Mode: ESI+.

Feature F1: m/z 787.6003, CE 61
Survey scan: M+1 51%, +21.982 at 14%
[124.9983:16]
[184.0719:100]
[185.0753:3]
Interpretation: Composition C44H85NO8P+; not identified further. The selected precursor is its M+1 isotope peak. Eluted at 2.5 min.

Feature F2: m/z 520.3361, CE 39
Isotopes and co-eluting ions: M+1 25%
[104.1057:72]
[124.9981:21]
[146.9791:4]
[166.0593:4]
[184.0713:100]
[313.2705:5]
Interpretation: Main product ions: 184.0713 C5H15NO4P+, 124.9981 C2H6O4P+, 104.1057 C5H14NO+. Likely formula C26H50NO7P ([M+H]+, ion C26H51NO7P+). Eluted at 2.6 min.

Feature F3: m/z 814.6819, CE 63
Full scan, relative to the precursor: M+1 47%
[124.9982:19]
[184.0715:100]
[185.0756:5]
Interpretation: Probably SM 42:2;O2, C47H93N2O6P, as [M+H]+. The selected precursor is its M+1 isotope peak. Eluted at 2.6 min.

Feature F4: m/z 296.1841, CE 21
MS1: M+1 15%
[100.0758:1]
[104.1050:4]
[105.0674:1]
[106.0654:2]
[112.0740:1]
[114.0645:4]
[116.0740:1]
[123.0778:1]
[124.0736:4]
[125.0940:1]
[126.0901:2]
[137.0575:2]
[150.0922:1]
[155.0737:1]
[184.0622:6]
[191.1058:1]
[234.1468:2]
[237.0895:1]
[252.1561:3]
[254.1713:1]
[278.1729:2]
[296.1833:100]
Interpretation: Mass differences fit H2O to 278.1729. Low-mass fragments fit 126.0901 C7H12NO+. No formula scored well. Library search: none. Eluted at 2.7 min.

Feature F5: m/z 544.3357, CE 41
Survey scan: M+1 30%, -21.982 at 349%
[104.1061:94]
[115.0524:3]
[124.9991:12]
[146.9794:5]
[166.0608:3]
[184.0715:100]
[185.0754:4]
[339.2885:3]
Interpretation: Assigned ions: 184.0715 C5H15NO4P+, 124.9991 C2H6O4P+, 104.1061 C5H14NO+. Probably LPC 20:4, C28H50NO7P, as [M+H]+. Eluted at 2.7 min.

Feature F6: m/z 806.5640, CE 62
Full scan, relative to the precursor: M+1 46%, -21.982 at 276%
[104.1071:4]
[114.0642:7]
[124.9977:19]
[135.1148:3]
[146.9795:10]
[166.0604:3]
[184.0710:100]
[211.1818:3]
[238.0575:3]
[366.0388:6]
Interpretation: Fragments: 184.0710 C5H15NO4P+, 124.9977 C2H6O4P+. Likely formula C46H80NO8P ([M+H]+, ion C46H81NO8P+). Eluted at 2.7 min.

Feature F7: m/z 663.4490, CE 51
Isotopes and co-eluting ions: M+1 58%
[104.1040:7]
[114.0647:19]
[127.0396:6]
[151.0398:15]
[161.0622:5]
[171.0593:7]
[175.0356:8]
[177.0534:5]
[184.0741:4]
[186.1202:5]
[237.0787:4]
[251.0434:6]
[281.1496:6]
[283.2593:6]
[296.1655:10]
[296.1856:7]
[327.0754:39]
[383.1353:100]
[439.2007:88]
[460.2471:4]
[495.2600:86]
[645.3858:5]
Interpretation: Assigned ions: 495.2600 C30H40O4P+, 327.0754 C18H16O4P+, 251.0434 C12H12O4P+. Tentative composition C42H64O4P+. Eluted at 2.7 min.

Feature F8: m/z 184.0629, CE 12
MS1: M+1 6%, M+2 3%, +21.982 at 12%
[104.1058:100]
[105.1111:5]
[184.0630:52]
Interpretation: Mass differences fit SO3 to 104.1058. Tentative composition C5H14NO4S+. Eluted at 2.8 min.
Chance of each structure for C5H13NO4S [M+H]+: choline sulfate, C[N+](C)(C)CCOS(=O)(=O)[O-], p=35%; not listed, p=65%

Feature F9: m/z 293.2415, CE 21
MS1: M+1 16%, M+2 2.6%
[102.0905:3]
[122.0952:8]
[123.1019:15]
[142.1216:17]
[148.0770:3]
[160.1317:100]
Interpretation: Main product ions: 160.1317 C8H18NO2+, 142.1216 C8H16NO+, 122.0952 C8H12N+. Tentatively Edetol, CC(O)CN(CCN(CC(C)O)CC(C)O)CC(C)O (C14H32N2O4, [M+H]+). Eluted at 2.8 min.
Chance of each structure for C14H32N2O4 [M+H]+: Edetol, CC(O)CN(CCN(CC(C)O)CC(C)O)CC(C)O, p=51%; not listed, p=49%

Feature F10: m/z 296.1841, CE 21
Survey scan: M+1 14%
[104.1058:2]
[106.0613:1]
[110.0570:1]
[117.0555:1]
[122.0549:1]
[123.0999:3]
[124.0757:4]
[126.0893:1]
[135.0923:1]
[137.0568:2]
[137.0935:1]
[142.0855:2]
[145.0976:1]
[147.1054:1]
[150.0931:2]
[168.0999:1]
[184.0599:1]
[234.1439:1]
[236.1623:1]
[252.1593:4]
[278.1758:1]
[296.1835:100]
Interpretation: Mass differences fit C2H4O2 to 236.1623. Low-mass fragments fit 104.1058 C5H14NO+. No formula scored well. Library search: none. Eluted at 2.9 min.

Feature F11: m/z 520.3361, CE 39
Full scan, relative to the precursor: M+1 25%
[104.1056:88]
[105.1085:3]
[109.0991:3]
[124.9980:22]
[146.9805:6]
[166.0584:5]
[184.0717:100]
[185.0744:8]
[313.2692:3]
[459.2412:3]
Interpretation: Fragment formulas: 184.0717 C5H15NO4P+, 104.1056 C5H14NO+. Likely formula C26H50NO7P ([M+H]+, ion C26H51NO7P+). Eluted at 2.9 min.

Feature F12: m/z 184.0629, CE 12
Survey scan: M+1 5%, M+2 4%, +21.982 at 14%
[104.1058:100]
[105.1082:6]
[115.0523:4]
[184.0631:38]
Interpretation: Mass differences fit SO3 to 104.1058. Low-mass fragments fit 104.1058 C5H14NO+. Formula candidates: C5H14NO4S+, score 0.15. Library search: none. Eluted at 2.9 min.

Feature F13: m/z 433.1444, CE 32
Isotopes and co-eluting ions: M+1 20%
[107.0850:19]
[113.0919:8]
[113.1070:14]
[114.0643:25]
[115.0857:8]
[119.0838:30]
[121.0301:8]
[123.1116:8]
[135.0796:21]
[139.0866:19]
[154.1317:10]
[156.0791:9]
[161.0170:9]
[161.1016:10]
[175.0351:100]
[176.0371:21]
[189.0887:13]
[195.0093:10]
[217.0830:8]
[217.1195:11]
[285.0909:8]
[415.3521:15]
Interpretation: Low-mass fragments fit 156.0791 C11H10N+, 115.0857 C5H11N2O+. No formula scored well. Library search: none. Eluted at 3.0 min.

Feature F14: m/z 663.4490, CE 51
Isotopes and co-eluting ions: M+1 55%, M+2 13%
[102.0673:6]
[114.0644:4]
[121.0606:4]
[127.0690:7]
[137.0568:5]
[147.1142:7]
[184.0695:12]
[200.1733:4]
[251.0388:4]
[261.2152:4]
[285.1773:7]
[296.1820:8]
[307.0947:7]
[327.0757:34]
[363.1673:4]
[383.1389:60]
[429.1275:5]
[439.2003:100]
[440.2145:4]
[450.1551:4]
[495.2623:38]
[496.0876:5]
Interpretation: Composition C42H64O4P+; not identified further. This scan alone may not settle the call. Eluted at 3.0 min.

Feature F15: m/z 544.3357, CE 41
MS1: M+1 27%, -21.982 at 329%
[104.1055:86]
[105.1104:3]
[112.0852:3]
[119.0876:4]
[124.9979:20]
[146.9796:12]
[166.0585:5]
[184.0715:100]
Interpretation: Assigned ions: 184.0715 C5H15NO4P+, 104.1055 C5H14NO+. Probably LPC 20:4, C28H50NO7P, as [M+H]+. Eluted at 3.0 min.

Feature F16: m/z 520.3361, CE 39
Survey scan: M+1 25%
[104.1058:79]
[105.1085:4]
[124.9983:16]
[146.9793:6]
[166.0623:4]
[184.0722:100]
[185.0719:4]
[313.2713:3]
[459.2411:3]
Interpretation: Assigned ions: 184.0722 C5H15NO4P+, 104.1058 C5H14NO+. Likely formula C26H50NO7P ([M+H]+, ion C26H51NO7P+). Eluted at 3.1 min.

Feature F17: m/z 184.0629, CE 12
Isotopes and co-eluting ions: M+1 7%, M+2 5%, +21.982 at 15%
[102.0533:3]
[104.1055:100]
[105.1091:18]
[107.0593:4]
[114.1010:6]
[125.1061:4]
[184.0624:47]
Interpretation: Mass differences fit SO3 to 104.1055. Low-mass fragments fit 104.1055 C5H14NO+. No formula scored well. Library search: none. Eluted at 3.1 min.

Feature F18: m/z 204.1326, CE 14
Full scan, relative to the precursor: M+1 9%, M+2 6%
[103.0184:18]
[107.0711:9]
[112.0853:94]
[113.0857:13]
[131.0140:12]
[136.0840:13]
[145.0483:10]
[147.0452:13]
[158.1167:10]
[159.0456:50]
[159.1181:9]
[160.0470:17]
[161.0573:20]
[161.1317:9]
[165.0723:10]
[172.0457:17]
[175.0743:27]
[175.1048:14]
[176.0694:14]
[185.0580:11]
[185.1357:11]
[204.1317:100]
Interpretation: Low-mass fragments fit 112.0853 C5H10N3+. No formula scored well. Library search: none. Eluted at 3.1 min.

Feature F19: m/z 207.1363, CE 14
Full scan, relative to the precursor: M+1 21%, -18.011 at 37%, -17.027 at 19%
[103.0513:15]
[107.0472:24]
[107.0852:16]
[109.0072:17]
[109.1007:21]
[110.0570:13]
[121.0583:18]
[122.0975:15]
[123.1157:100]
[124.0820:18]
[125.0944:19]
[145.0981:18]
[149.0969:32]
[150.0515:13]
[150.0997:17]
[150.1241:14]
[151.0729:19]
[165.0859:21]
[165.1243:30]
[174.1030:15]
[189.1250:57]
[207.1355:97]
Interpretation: Mass differences fit H2O to 189.1250, C4H8 to 151.0729. Peaks explained: 189.1250 C13H17O+, 123.1157 C9H15+. Composition C13H19O2+; not identified further. Eluted at 3.1 min.

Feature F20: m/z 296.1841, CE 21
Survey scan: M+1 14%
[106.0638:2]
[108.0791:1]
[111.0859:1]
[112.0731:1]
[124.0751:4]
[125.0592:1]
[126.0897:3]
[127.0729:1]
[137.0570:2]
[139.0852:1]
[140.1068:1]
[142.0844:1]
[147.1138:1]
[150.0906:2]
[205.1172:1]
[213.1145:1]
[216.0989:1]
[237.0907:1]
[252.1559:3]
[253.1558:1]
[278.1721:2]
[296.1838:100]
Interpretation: Mass differences fit H2O to 278.1721. Low-mass fragments fit 142.0844 C7H12NO2+, 126.0897 C7H12NO+, 106.0638 C7H8N+. No formula scored well. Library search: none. Eluted at 3.2 min.

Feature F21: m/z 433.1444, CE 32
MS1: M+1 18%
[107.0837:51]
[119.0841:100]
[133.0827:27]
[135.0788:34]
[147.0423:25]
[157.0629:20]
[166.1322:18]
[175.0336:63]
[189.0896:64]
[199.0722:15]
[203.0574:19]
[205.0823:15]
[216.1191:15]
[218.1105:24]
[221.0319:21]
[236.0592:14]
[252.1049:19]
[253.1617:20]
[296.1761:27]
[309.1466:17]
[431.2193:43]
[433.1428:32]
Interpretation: Low-mass fragments fit 166.1322 C9H16N3+, 157.0629 C11H9O+, 135.0788 C9H11O+, 119.0841 C9H11+. No formula scored well. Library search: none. Eluted at 3.2 min.

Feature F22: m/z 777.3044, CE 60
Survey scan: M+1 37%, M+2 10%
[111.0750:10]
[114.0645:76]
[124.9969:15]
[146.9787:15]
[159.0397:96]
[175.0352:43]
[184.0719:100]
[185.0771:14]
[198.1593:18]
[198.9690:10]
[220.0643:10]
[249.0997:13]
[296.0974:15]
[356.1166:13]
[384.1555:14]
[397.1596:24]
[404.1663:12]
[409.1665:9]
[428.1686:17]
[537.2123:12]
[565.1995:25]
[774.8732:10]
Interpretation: No formula scored well. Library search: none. Eluted at 3.2 min.

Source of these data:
Source: Homo sapiens
MS platform: Agilent 6550 QTOF
Material: follicular fluid
Clinical group: unexplained infertility
Method: HILIC positive mode
Sample: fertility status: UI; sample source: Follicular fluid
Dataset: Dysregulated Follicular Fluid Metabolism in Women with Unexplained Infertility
